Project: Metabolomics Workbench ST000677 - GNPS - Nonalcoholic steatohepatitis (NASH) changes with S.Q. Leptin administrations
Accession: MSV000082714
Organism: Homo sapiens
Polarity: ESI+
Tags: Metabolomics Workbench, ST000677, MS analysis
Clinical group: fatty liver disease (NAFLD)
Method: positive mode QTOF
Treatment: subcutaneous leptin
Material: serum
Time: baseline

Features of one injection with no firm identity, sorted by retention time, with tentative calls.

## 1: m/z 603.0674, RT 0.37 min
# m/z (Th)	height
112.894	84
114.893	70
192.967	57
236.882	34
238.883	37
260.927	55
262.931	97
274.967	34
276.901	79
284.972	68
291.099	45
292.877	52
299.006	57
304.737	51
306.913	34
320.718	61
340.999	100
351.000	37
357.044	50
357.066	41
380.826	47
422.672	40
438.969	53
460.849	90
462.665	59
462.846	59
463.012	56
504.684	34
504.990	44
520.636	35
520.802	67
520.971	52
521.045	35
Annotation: Likely inorganic or metal-containing ion. Estimated probability 0.65.

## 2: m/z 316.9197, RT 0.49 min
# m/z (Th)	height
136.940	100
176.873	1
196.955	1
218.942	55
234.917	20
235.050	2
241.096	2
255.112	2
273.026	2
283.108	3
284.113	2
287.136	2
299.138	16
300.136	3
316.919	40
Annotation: Reads as salt cluster ion (C4H9O8PNaK2+). Estimated probability 0.97.

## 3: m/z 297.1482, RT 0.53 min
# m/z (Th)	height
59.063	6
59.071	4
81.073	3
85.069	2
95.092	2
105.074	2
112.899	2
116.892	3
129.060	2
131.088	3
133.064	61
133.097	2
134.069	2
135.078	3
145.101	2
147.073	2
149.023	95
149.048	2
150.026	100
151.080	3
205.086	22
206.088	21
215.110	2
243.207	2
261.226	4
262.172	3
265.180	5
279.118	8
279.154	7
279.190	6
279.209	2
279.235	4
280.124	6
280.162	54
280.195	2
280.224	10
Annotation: Candidate ion formulas, none certain: C11H25N2O5S+ 0.28.

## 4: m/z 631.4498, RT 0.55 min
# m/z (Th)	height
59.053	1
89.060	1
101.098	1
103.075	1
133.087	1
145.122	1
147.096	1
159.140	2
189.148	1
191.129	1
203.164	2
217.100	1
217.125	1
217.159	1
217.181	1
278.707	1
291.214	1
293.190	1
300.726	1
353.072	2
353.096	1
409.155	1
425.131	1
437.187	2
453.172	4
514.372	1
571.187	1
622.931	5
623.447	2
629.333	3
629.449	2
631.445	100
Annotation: Low-mass fragments fit 145.122 C8H17O2+, 133.087 C6H13O3+, 89.060 C4H9O2+.

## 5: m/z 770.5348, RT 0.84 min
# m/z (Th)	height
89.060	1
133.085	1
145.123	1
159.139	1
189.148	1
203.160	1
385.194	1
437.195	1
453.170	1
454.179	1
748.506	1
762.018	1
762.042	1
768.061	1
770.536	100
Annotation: Tentative composition C42H77NO9P+.

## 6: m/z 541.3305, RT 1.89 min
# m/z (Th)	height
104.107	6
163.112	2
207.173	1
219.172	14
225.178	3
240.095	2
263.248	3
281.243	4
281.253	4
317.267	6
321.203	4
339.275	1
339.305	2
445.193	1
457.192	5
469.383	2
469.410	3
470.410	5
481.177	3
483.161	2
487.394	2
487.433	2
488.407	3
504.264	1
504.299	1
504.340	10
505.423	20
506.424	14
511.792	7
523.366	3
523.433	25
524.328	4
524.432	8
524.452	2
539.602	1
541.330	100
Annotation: Low-mass fragments fit 163.112 C11H15O+, 104.107 C5H14NO+.

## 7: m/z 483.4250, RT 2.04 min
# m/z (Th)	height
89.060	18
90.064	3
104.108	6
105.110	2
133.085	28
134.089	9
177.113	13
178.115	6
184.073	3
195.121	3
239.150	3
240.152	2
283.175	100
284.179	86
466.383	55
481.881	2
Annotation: Low-mass fragments fit 104.108 C5H14NO+, 89.060 C4H9O2+.

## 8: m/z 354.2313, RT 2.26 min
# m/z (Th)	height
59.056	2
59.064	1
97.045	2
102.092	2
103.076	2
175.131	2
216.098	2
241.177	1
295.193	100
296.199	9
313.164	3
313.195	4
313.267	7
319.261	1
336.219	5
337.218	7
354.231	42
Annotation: Candidate ion formulas, none certain: C16H36NO5S+ 0.33; C18H33N3O2P+ 0.13.

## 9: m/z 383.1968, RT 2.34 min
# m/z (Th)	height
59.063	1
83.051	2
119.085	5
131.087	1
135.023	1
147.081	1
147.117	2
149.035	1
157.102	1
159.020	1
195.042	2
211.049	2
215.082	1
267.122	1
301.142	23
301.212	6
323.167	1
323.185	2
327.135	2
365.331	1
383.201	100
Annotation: Low-mass fragments fit 147.117 C11H15+, 119.085 C9H11+.

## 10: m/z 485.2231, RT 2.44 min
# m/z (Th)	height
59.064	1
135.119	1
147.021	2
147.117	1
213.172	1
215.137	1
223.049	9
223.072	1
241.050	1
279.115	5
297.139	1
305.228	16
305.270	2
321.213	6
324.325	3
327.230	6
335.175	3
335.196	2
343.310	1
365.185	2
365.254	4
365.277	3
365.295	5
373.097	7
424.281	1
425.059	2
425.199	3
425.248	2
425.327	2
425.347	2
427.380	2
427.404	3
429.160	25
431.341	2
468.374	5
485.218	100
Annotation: Neutral losses: C4H8 to 429.160, C2H4O2 to 425.199. Low-mass fragments fit 147.117 C11H15+.

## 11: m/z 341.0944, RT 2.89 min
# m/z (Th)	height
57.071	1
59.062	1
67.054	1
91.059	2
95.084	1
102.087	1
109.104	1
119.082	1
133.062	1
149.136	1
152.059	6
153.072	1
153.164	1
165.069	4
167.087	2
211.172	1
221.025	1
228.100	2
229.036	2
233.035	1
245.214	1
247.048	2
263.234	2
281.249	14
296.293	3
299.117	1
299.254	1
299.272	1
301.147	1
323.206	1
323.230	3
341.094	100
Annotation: Tentative composition C19H18O4P+.

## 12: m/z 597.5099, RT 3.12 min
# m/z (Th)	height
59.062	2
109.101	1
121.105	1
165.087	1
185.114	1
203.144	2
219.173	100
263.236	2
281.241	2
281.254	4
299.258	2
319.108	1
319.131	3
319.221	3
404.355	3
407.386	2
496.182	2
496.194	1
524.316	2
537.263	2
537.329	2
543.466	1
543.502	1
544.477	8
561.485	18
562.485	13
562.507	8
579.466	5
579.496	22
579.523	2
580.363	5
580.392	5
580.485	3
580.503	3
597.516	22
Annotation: Neutral losses: H2O to 579.496, 2 H2O to 561.485. C36H69O6+; most likely C18H34O3 as [2M+H]+. No structure assigned. Another ion of the same compound would help confirm this. Estimated probability 0.73.

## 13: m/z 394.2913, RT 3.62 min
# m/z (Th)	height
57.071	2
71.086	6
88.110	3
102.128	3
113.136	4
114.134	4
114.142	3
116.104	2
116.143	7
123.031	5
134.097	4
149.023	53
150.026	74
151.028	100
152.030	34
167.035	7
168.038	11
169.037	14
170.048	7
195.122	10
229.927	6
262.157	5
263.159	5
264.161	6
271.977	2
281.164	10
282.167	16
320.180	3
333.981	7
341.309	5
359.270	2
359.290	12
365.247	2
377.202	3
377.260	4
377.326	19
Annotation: Low-mass fragments fit 116.143 C7H18N+, 71.086 C5H11+.

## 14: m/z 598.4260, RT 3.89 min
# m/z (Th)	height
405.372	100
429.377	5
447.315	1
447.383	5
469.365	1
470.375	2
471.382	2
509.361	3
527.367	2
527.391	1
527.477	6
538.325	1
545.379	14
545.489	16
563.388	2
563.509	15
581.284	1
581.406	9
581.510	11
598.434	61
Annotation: Candidate ion formulas, none certain: C40H56NO3+ 0.25.

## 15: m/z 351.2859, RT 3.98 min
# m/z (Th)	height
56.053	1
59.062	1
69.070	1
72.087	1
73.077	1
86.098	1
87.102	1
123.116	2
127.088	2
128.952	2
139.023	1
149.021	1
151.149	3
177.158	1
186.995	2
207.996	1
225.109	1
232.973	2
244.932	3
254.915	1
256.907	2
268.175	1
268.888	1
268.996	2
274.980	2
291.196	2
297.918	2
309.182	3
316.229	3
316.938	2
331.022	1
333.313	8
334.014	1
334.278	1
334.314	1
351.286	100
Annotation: Low-mass fragments fit 123.116 C9H15+, 73.077 C3H9N2+, 69.070 C5H9+.

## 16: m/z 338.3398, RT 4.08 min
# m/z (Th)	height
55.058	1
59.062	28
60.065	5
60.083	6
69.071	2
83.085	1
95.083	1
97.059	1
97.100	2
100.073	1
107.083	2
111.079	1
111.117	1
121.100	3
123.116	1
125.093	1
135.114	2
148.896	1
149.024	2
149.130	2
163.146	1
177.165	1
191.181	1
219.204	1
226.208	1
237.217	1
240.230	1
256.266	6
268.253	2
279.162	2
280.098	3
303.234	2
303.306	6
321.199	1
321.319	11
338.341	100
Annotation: Low-mass fragments fit 121.100 C9H13+, 97.100 C7H13+, 69.071 C5H9+.
